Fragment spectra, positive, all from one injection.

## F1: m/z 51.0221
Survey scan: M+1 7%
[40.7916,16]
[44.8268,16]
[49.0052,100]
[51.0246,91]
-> Ion formula C4H3+; adduct and structure open. Possibly formed in the source. RT = 385 s CE 20.

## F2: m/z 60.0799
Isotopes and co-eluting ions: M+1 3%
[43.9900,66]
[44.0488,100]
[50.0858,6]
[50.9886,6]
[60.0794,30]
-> Best ion formula, uncertain: C3H10N+. Confidence 0.60. RT = 385 s CE 20.
Peaks:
44.0488 = C2H6N+ (CH4 lost)
60.0794 = C3H10N+ (precursor)
Ranked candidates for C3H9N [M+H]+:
0.30 Isopropylamine, CC(C)N
0.04 Trimethylamine, CN(C)C
0.04 Ethylmethylamine, CCNC
0.62 not listed

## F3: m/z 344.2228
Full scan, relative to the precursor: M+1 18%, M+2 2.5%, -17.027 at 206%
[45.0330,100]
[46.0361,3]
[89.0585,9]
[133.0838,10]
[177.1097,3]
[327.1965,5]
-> [M+NH4]+ of C14H30O8, probably heptaethylene glycol, OCCOCCOCCOCCOCCOCCOCCO. Class: Organooxygen compounds. Confidence 0.87. RT = 385 s CE 20.
Peaks:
45.0330 = C2H5O+
89.0585 = C4H9O2+
133.0838 = C6H13O3+
327.1965 = C14H31O8+ (NH3 lost)
Ranked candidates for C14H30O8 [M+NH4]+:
0.87 heptaethylene glycol, OCCOCCOCCOCCOCCOCCOCCO
0.13 not listed

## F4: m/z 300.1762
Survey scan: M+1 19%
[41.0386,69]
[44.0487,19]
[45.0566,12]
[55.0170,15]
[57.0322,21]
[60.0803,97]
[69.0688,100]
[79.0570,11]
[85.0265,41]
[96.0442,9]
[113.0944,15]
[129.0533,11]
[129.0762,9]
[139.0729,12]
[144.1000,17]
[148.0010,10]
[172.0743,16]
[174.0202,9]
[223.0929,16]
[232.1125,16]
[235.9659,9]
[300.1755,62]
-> Ion formula C15H26NO5+; adduct and structure open. A better scan would help confirm this. Confidence 0.92. RT = 386 s CE 20.
Peaks:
41.0386 = C3H5+
44.0487 = C2H6N+
55.0170 = C3H3O+
57.0322 = C3H5O+
60.0803 = C3H10N+
69.0688 = C5H9+
85.0265 = C4H5O2+
96.0442 = C5H6NO+
113.0944 = C7H13O+
129.0533 = C6H9O3+
139.0729 = C8H11O2+
144.1000 = C7H14NO2+
223.0929 = C12H15O4+ (C3H11NO lost)
300.1755 = C15H26NO5+ (precursor)

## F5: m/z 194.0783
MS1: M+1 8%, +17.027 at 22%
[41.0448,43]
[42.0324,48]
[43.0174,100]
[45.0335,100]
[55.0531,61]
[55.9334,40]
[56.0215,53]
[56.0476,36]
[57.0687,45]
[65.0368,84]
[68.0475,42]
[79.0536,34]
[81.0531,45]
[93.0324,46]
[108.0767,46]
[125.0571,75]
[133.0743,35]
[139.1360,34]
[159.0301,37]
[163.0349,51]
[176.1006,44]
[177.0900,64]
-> Best ion formula, uncertain: C10H12NO3+. A better scan would help confirm this. Confidence 0.89. RT = 387 s CE 20.
Peaks:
42.0324 = C2H4N+
43.0174 = C2H3O+
45.0335 = C2H5O+
55.0531 = C4H7+
56.0476 = C3H6N+
57.0687 = C4H9+
65.0368 = C5H5+
68.0475 = C4H6N+
79.0536 = C6H7+
93.0324 = C6H5O+

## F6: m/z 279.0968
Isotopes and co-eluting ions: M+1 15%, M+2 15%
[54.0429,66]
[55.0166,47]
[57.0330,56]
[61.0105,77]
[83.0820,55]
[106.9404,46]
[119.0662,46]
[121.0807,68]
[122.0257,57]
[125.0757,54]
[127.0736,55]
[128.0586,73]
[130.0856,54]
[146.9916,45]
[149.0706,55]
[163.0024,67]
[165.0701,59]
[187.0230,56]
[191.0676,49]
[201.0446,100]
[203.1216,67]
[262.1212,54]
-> Best ion formula, uncertain: C13H20KO4+. Another ion of the same compound would help confirm this. Some main peaks are unassigned, so the spectrum may be mixed. RT = 387 s CE 20.

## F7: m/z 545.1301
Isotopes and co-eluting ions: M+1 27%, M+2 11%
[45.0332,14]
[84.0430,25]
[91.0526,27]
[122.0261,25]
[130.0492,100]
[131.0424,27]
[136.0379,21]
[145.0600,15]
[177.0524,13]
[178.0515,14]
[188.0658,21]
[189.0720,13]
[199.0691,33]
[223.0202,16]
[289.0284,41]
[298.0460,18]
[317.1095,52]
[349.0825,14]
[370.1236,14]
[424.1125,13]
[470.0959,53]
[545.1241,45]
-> Precursor loses C2H5NO2 to 470.0959. By mass alone: 45.0332 C2H5O+. No formula scored well. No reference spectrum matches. RT = 387 s CE 20.

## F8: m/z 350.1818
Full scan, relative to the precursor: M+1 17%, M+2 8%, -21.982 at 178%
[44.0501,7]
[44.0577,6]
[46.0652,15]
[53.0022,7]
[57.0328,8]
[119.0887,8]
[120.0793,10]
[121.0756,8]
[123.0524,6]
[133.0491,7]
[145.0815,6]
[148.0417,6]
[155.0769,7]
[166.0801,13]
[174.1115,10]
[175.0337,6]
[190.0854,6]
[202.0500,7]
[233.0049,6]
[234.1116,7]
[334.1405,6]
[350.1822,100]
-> By mass alone: 57.0328 C3H5O+, 46.0652 C2H8N+, 44.0501 C2H6N+. No formula scored well. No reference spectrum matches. RT = 387 s CE 20.

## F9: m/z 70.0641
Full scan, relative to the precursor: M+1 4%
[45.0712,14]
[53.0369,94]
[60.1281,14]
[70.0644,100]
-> Best ion formula, uncertain: C4H8N+. A better scan would help confirm this. Confidence 0.88. RT = 387 s CE 20.
Peaks:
53.0369 = C4H5+ (NH3 lost)
70.0644 = C4H8N+ (precursor)

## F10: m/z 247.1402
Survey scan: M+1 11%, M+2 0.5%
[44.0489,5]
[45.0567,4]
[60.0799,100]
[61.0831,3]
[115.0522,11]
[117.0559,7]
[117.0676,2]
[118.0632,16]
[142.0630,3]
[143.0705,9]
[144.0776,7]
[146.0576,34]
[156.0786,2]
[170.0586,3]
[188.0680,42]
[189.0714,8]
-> [M]+ of C14H19N2O2, probably Hypaphorine, C[N+](C)(C)C(Cc1c[nH]c2ccccc12)C(=O)O. Confidence 0.89. RT = 387 s CE 20.
Peaks:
44.0489 = C2H6N+
60.0799 = C3H10N+ protonated trimethylamine
115.0522 = C9H7+
118.0632 = C8H8N+
146.0576 = C9H8NO+
188.0680 = C11H10NO2+ (C3H9N lost)
Ranked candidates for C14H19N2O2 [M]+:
0.89 Hypaphorine, C[N+](C)(C)C(Cc1c[nH]c2ccccc12)C(=O)O
0.11 not listed

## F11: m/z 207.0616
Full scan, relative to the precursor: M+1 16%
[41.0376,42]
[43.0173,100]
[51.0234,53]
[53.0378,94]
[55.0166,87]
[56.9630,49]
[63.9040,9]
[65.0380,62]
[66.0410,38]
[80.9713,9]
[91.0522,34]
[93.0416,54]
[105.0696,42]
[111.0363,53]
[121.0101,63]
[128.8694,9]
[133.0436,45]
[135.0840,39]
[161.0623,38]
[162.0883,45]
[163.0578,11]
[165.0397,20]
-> Best ion formula, uncertain: C11H11O4+. A better scan would help confirm this. Confidence 0.76. RT = 388 s CE 20.
Peaks:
41.0376 = C3H5+
43.0173 = C2H3O+
51.0234 = C4H3+
53.0378 = C4H5+
55.0166 = C3H3O+
65.0380 = C5H5+
91.0522 = C7H7+
105.0696 = C8H9+

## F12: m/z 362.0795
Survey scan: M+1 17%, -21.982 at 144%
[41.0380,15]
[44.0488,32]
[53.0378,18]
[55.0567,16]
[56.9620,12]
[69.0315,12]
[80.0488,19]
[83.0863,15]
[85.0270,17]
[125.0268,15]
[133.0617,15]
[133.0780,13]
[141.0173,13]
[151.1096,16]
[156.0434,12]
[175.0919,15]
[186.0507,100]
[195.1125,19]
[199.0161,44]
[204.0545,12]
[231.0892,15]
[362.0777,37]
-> Precursor loses C6H8O6 to 186.0507. By mass alone: 83.0863 C6H11+, 44.0488 C2H6N+, 41.0380 C3H5+. No formula scored well. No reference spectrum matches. RT = 389 s CE 20.

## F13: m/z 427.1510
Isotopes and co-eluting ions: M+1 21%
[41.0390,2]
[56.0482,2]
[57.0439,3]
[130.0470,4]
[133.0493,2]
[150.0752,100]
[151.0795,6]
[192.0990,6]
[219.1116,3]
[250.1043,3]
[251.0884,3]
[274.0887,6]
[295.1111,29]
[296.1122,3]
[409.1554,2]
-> [M+H]+ of C16H22N6O8; best candidate, uncertain: CC(O)C(NC(=O)N(C)c1ncnc2c1ncn2C1OC(CO)C(O)C1O)C(=O)O. Confidence 0.59. RT = 389 s CE 20.
Peaks:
274.0887 = C11H16NO7+
Ranked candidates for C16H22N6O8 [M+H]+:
0.59 CC(O)C(NC(=O)N(C)c1ncnc2c1ncn2C1OC(CO)C(O)C1O)C(=O)O
0.41 not listed

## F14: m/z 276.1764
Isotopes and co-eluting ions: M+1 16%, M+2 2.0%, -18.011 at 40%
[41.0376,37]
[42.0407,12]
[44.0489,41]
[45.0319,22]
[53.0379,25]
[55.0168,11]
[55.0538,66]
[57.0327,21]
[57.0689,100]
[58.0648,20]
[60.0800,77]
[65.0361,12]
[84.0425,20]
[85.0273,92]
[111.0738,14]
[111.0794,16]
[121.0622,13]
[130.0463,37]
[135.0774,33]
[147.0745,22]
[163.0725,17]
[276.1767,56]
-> Likely formula C13H25NO5 ([M+H]+, ion C13H26NO5+). Class: Fatty Acyls. Confidence 0.85. RT = 390 s CE 20.
Peaks:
41.0376 = C3H5+
44.0489 = C2H6N+
45.0319 = C2H5O+
53.0379 = C4H5+
55.0168 = C3H3O+
55.0538 = C4H7+
57.0327 = C3H5O+
57.0689 = C4H9+
58.0648 = C3H8N+
60.0800 = C3H10N+
84.0425 = C4H6NO+
85.0273 = C4H5O2+
111.0794 = C7H11O+
276.1767 = C13H26NO5+ (precursor)

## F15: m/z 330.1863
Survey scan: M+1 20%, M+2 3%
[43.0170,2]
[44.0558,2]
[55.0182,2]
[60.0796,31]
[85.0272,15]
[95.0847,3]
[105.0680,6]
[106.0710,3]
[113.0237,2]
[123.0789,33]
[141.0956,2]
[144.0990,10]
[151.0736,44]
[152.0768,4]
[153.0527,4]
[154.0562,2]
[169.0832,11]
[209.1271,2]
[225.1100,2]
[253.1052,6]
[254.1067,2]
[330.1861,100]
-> Likely formula C16H27NO6 ([M+H]+, ion C16H28NO6+). Class: Fatty Acyls. Confidence 0.95. RT = 390 s CE 20.
Peaks:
43.0170 = C2H3O+
60.0796 = C3H10N+
85.0272 = C4H5O2+
95.0847 = C7H11+
105.0680 = C8H9+
123.0789 = C8H11O+
151.0736 = C9H11O2+
153.0527 = C8H9O3+
169.0832 = C9H13O3+
253.1052 = C13H17O5+ (C3H11NO lost)
330.1861 = C16H28NO6+ (precursor)

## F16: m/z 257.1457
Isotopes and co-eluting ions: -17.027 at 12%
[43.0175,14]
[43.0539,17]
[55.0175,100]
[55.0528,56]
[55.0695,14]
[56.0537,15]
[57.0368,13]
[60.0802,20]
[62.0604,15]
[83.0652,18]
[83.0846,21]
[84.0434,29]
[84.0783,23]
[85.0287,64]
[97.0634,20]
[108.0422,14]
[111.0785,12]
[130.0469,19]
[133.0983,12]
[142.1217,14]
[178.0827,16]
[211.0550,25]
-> Best ion formula, uncertain: C10H22N2NaO4+. This spectrum alone may not be enough to confirm it. Confidence 0.59. RT = 391 s CE 20.
Peaks:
43.0175 = C2H3O+
43.0539 = C3H7+
55.0175 = C3H3O+
55.0528 = C4H7+
60.0802 = C3H10N+
62.0604 = C2H8NO+
83.0846 = C6H11+
85.0287 = C4H5O2+
130.0469 = C3H9NNaO3+
142.1217 = C8H16NO+
Ranked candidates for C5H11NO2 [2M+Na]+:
0.12 VALINE, CC(C)C(N)C(=O)O
0.88 not listed

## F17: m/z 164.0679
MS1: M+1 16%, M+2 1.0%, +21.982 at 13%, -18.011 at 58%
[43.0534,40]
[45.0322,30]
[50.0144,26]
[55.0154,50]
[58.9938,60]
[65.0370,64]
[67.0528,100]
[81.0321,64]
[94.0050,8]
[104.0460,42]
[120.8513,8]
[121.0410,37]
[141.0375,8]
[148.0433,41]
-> Precursor loses C2H4O2 to 104.0460. Tentative formulas, best first: C9H10NO2+, score 0.55. The first would be C9H9NO2 as [M+H]+. Under C9H10NO2+: fragments: 81.0321 C5H5O+, 67.0528 C5H7+, 65.0370 C5H5+, 45.0322 C2H5O+, 43.0534 C3H7+. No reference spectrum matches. RT = 391 s CE 20.

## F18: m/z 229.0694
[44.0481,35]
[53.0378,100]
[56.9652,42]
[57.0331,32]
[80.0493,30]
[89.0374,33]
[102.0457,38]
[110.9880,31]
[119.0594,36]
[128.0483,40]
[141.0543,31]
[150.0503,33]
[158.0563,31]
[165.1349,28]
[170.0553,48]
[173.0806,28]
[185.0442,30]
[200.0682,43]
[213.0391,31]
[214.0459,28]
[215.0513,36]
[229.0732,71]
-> Precursor loses C6H8O6 to 53.0378. By mass alone: 57.0331 C3H5O+, 44.0481 C2H6N+. No formula scored well. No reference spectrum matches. RT = 391 s CE 20.

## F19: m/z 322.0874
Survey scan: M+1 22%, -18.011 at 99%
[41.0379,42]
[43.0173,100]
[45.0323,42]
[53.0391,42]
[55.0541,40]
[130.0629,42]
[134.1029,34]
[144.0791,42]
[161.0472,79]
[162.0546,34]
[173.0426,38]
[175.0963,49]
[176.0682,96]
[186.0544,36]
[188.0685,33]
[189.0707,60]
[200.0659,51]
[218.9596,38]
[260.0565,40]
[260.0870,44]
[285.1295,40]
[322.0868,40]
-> By mass alone: 55.0541 C4H7+, 53.0391 C4H5+, 45.0323 C2H5O+, 43.0173 C2H3O+, 41.0379 C3H5+. Tentative formulas, best first: C15H16NO7+, score 0.17; C13H17NNaO7+, score 0.14. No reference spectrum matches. RT = 391 s CE 20.

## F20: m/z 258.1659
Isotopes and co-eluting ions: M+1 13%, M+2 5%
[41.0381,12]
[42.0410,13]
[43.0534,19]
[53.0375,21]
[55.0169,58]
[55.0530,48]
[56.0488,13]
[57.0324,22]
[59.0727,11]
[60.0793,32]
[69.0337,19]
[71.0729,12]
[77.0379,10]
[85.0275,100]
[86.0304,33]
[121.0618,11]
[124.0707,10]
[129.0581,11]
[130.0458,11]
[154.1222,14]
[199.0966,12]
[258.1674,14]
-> Tentatively the lipid CAR 6:1 (C13H23NO4, [M+H]+). A better scan would help confirm this. Confidence 0.51. RT = 392 s CE 20.
Peaks:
41.0381 = C3H5+
43.0534 = C3H7+
53.0375 = C4H5+
55.0169 = C3H3O+
55.0530 = C4H7+
56.0488 = C3H6N+
57.0324 = C3H5O+
60.0793 = C3H10N+
69.0337 = C4H5O+
77.0379 = C6H5+
85.0275 = C4H5O2+
154.1222 = C9H16NO+
199.0966 = C10H15O4+ (C3H9N lost)
258.1674 = C13H24NO4+ (precursor)

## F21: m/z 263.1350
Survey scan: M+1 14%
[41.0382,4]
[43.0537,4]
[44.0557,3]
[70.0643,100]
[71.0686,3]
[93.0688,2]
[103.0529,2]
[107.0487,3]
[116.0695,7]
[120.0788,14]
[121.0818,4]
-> [M+H]+ of C14H18N2O3; a weak lead is Prolylyphenylalanine, O=C(O)C(Cc1ccccc1)NC(=O)C1CCCN1 or something close to it. Class: Carboxylic acids and derivatives. Confidence 0.56. RT = 392 s CE 20.
Peaks:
41.0382 = C3H5+
70.0643 = C4H8N+
116.0695 = C5H10NO2+
120.0788 = C8H10N+
Ranked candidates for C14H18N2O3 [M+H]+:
0.56 Prolylyphenylalanine, O=C(O)C(Cc1ccccc1)NC(=O)C1CCCN1
0.44 not listed

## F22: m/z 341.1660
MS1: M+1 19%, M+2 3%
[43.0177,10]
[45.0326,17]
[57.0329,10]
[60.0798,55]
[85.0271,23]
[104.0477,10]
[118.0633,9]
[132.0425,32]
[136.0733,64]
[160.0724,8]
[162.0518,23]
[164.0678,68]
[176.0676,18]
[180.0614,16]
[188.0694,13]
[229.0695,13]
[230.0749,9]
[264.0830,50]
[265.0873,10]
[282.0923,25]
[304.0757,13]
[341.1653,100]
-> Precursor loses C3H9N to 282.0923. By mass alone: 60.0798 C3H10N+, 57.0329 C3H5O+, 45.0326 C2H5O+, 43.0177 C2H3O+. No formula scored well. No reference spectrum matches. RT = 393 s CE 20.

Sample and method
Sample origin: Homo sapiens
Acquired on: Bruker TIMS tof MS
Preparation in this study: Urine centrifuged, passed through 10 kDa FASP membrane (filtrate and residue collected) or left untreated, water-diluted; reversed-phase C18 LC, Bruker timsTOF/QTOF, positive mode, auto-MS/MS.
Extract: FASP filtrate
Material: urine
Sample: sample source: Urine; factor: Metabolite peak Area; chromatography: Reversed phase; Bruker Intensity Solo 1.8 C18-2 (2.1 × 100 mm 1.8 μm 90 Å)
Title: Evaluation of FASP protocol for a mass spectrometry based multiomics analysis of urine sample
